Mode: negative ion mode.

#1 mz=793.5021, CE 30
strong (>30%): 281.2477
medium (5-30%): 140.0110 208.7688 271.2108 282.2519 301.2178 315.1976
Ion formula probably C44H74O10P-. Estimated probability 0.65. RT = 345 s.
Annotated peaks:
140.0110 C6H4O4-•
281.2477 C18H33O2-
301.2178 C20H29O2-

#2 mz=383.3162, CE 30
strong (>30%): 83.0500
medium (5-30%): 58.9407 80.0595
Likely formula C23H44O4 ([M-H]-, ion C23H43O4-). Likely class: Fatty Acyls. Estimated probability 0.71. The spectrum may be mixed. RT = 366 s.
Annotated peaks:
83.0500 C5H7O-

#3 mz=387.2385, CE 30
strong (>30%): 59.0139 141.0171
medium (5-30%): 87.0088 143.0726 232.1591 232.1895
The ion is C20H35O7-. This ion alone may not settle the call. The spectrum may be mixed. RT = 367 s

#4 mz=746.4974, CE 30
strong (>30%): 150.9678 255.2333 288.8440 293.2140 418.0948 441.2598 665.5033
Ion formula probably C39H73NO10P-. RT = 374 s

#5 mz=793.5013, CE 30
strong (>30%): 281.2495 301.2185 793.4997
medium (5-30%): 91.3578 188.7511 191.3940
Ion formula probably C44H74O10P-. RT = 365 s

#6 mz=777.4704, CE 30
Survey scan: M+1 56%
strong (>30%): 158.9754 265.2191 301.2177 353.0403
Ion formula probably C43H70O10P-. RT = 365 s

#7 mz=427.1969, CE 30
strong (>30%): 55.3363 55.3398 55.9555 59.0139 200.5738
Ion formula probably C21H31O9-. This ion alone may not settle the call. Some main peaks are unassigned, so the spectrum may be mixed. The spectrum may be mixed. RT = 443 s

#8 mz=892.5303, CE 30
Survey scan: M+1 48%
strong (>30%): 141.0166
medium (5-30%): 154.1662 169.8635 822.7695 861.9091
Ion formula probably C46H80NNaO12P-. This ion alone may not settle the call. Estimated probability 0.73. RT = 448 s.
Annotated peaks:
141.0166 C4H6NaO4-

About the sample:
Species: Caenorhabditis elegans
MS platform: Thermo Orbitrap ID-X Tribrid
Study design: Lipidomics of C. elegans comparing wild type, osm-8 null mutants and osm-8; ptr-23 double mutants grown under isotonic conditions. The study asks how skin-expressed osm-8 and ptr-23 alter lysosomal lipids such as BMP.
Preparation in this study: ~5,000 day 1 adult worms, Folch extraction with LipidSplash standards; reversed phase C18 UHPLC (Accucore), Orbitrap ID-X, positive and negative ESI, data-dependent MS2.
Material: whole worms (day 1 adults)
Medium: NGM plates with OP50, 51 mM NaCl
Method: negative mode lipidomics, C18
Time: day 1 adult
Genotype: osm-8(dr170) mutant
Project: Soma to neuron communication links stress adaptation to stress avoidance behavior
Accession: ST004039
